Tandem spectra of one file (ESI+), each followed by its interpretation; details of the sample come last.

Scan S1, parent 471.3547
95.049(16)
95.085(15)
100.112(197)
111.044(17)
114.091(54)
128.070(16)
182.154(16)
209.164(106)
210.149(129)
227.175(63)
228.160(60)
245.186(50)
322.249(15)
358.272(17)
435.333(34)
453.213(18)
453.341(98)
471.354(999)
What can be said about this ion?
Losses from the precursor: 2 H2O to 435.333. Tentatively NCCCCCCNC(=O)CCCCC(=O)NCCCCCCNC(=O)CCCCC(=O)O or a related isomer (C24H46N4O5, [M+H]+). It comes off at 237 s.
Structure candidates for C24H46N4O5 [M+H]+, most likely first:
- NCCCCCCNC(=O)CCCCC(=O)NCCCCCCNC(=O)CCCCC(=O)O (0.40)
- something else (0.60)

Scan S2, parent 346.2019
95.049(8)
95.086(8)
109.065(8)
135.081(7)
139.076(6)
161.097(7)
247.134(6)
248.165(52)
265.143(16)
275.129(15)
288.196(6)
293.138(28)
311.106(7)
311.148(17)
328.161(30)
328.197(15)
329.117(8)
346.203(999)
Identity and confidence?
Low-mass fragments fit 135.081 C9H11O+, 109.065 C7H9O+, 95.086 C7H11+, 95.049 C6H7O+. It comes off at 222 s.

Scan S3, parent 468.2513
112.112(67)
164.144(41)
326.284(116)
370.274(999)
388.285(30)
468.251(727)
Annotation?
Losses from the precursor: H3PO4 to 370.274. Low-mass fragments fit 112.112 C7H14N+. Tentative formulas, best first: C24H39NO6P+, score 0.50. It comes off at 234 s.

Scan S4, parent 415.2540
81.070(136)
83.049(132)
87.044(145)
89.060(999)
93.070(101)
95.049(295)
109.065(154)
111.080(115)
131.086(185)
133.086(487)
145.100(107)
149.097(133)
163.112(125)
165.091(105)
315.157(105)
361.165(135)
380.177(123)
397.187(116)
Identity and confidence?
Tentatively Nonaethylene glycol, OCCOCCOCCOCCOCCOCCOCCOCCOCCO or a related isomer (C18H38O10, [M+H]+). It comes off at 233 s.
Structure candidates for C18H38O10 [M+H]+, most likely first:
- Nonaethylene glycol, OCCOCCOCCOCCOCCOCCOCCOCCOCCO (0.43)
- OCCOCCOCCOCC(COCCO)COCCOCCOCCO (0.05)
- OCCOCCOCCOCCOCCOCC(O)CCC(CO)(CO)CO (0.04)
- something else (0.48)

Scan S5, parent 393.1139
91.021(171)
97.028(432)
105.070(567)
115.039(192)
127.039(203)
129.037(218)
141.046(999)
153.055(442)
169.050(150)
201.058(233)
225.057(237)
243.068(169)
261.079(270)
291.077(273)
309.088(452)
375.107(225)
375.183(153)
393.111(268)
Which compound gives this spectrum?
Low-mass fragments fit 153.055 C8H9O3+, 127.039 C6H7O3+, 115.039 C5H7O3+, 105.070 C8H9+, 97.028 C5H5O2+. It comes off at 242 s.

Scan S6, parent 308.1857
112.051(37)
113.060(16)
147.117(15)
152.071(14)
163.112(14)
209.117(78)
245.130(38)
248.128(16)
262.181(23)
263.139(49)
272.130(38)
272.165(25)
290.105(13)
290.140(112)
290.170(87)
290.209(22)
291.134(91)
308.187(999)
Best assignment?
Losses from the precursor: 2 H2O to 272.165, CH2O2 to 262.181. Ion formula probably C17H26NO4+. It comes off at 209 s.

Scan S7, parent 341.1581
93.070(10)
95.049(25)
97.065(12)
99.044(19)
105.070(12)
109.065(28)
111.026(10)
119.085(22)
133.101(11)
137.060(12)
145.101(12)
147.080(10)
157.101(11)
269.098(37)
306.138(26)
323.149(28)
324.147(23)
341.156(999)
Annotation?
Low-mass fragments fit 119.085 C9H11+, 109.065 C7H9O+, 99.044 C5H7O2+, 97.065 C6H9O+, 95.049 C6H7O+. It comes off at 205 s.

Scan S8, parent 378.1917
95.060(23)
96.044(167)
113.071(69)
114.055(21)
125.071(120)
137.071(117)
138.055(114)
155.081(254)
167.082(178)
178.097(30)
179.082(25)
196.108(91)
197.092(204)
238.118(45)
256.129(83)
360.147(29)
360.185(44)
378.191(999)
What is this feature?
Low-mass fragments fit 167.082 C8H11N2O2+, 155.081 C7H11N2O2+, 137.071 C7H9N2O+, 125.071 C6H9N2O+, 96.044 C5H6NO+. It comes off at 238 s.

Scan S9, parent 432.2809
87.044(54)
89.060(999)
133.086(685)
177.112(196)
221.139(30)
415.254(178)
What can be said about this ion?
Losses from the precursor: NH3 to 415.254. [M+NH4]+ of C18H38O10, probably Nonaethylene glycol, OCCOCCOCCOCCOCCOCCOCCOCCOCCO. Likely class: Organooxygen compounds. It comes off at 230 s.
Structure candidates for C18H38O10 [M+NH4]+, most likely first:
- Nonaethylene glycol, OCCOCCOCCOCCOCCOCCOCCOCCOCCO (0.88)
- something else (0.12)

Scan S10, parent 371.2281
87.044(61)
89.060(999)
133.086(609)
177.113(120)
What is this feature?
[M+H]+ of C16H34O9, probably Octaethylene glycol, OCCOCCOCCOCCOCCOCCOCCOCCO. Likely class: Organooxygen compounds. It comes off at 217 s.
Structure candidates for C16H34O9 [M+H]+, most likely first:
- Octaethylene glycol, OCCOCCOCCOCCOCCOCCOCCOCCO (0.89)
- something else (0.11)

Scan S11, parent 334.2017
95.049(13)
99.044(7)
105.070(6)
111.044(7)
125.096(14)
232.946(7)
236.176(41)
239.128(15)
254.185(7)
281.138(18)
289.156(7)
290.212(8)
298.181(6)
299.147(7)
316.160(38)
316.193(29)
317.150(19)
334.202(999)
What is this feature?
Losses from the precursor: 2 H2O to 298.181, CO2 to 290.212. C19H28NO4+; most likely C19H27NO4 as [M+H]+. No structure assigned. It comes off at 228 s.

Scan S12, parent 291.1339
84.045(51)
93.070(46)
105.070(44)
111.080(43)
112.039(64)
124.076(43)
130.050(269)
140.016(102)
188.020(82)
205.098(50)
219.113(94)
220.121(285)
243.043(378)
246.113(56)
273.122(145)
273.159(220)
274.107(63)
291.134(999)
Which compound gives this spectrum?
Losses from the precursor: NH3 to 274.107, H2O to 273.122, CH3NO to 246.113. Ion formula probably C15H19N2O4+. It comes off at 229 s.
Structure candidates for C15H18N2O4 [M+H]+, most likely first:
- O=C(O)CCC(NCCc1c[nH]c2ccccc12)C(=O)O (0.17)
- something else (0.83)

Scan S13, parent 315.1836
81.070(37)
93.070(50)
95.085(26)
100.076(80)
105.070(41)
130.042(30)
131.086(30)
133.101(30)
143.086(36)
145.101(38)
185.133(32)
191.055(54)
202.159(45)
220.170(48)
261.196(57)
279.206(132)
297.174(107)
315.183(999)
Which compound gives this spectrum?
Losses from the precursor: HCl to 279.206. Low-mass fragments fit 143.086 C11H11+, 105.070 C8H9+, 100.076 C5H10NO+, 93.070 C7H9+, 81.070 C6H9+. It comes off at 257 s.

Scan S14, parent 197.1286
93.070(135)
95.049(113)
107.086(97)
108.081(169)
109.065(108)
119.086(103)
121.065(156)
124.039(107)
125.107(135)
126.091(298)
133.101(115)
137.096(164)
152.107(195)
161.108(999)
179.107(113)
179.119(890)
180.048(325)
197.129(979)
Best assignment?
Losses from the precursor: H2O to 179.119, 2 H2O to 161.108, CH3NO to 152.107. C10H17N2O2+; most likely C10H16N2O2 as [M+H]+. No structure assigned. It comes off at 209 s.

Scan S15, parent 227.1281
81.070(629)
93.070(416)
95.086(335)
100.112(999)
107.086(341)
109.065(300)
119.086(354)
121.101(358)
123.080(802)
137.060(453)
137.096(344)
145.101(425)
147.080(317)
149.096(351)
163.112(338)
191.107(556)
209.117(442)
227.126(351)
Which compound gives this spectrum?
Losses from the precursor: H2O to 209.117, 2 H2O to 191.107, CH2O2 + H2O to 163.112, C6H10O4 to 81.070. C12H19O4+; most likely C12H18O4 as [M+H]+. No structure assigned. It comes off at 239 s.

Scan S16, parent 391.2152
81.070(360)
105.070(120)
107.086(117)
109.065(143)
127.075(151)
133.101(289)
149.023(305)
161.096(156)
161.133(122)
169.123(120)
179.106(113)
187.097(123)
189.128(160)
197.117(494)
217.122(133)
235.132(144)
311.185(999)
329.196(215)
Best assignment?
Low-mass fragments fit 169.123 C10H17O2+, 161.133 C12H17+, 127.075 C7H11O2+, 109.065 C7H9O+, 81.070 C6H9+. Tentative formulas, best first: C19H35O6S+, score 0.21. It comes off at 213 s.

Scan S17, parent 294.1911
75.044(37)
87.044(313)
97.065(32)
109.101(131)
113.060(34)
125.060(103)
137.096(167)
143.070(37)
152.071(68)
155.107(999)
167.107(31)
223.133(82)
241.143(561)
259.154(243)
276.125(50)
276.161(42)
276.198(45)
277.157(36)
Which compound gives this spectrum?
Losses from the precursor: H2O + NH3 to 259.154. Ion formula probably C13H28NO6+. It comes off at 219 s.

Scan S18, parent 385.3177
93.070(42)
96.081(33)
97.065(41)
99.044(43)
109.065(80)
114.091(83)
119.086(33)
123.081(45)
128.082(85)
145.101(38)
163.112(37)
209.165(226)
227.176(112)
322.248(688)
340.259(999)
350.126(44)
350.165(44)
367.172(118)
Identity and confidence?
Losses from the precursor: C2H7N to 340.259. Low-mass fragments fit 128.082 C5H10N3O+, 114.091 C6H12NO+, 109.065 C7H9O+. Tentative formulas, best first: C20H41N4O3+, score 0.35. It comes off at 226 s.

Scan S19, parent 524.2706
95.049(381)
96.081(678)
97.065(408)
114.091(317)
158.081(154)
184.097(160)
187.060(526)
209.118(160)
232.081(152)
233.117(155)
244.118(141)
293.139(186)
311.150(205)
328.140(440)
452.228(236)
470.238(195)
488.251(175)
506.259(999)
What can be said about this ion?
Losses from the precursor: H2O to 506.259, 3 H2O to 470.238. C23H42NO12+; most likely C23H41NO12 as [M+H]+. No structure assigned. It comes off at 228 s.

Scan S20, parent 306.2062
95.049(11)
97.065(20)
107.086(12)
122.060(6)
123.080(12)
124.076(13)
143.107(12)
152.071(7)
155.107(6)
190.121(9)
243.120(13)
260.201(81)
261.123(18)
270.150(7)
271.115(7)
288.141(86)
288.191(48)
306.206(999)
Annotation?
Losses from the precursor: CH2O2 to 260.201. C18H28NO3+; most likely C18H27NO3 as [M+H]+. No structure assigned. It comes off at 232 s.

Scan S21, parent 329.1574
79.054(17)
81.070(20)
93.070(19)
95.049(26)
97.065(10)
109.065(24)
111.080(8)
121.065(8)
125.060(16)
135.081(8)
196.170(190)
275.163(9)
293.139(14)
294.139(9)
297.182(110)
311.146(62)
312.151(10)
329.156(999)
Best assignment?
Losses from the precursor: H2O to 311.146. Low-mass fragments fit 109.065 C7H9O+, 95.049 C6H7O+, 93.070 C7H9+, 81.070 C6H9+, 79.054 C6H7+. It comes off at 208 s.

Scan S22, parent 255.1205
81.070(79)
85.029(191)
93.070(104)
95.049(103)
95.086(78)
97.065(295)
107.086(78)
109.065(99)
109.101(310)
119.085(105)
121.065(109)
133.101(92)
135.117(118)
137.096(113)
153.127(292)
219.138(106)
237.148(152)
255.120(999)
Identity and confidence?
Ion formula probably C11H20NaO5+. It comes off at 236 s.

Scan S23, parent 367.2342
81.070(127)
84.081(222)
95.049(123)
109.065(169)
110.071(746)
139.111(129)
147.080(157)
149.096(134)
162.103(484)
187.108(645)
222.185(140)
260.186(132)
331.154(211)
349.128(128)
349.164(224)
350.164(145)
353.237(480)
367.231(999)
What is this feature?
Low-mass fragments fit 162.103 C9H12N3+, 149.096 C10H13O+, 110.071 C5H8N3+, 109.065 C7H9O+, 84.081 C5H10N+. Possible markers: 110.071 (histidine immonium), 84.081 (lysine or pipecolate immonium). Tentative formulas, best first: C18H31N4O4+, score 0.10. It comes off at 253 s.

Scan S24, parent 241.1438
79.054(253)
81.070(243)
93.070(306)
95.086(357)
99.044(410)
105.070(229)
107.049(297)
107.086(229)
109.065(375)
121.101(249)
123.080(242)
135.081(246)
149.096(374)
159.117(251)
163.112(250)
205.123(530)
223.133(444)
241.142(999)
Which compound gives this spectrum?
Losses from the precursor: H2O to 223.133, 2 H2O to 205.123, C6H10O4 to 95.086. Low-mass fragments fit 149.096 C10H13O+, 109.065 C7H9O+, 99.044 C5H7O2+, 95.086 C7H11+, 93.070 C7H9+. It comes off at 235 s.

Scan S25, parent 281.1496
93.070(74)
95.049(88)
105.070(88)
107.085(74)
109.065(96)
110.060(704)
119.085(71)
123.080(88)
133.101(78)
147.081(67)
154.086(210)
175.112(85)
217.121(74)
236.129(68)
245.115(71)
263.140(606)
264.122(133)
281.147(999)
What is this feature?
Losses from the precursor: NH3 to 264.122. Low-mass fragments fit 154.086 C8H12NO2+, 123.080 C8H11O+, 110.060 C6H8NO+, 109.065 C7H9O+, 105.070 C8H9+. It comes off at 248 s.

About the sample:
Source given for the study: environmental samples
MS platform: Q Exactive
Extract: solid phase extraction (PPL), methanol
Material: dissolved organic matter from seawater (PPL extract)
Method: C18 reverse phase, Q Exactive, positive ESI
Data set: Lab ETNP 2017 and 2018
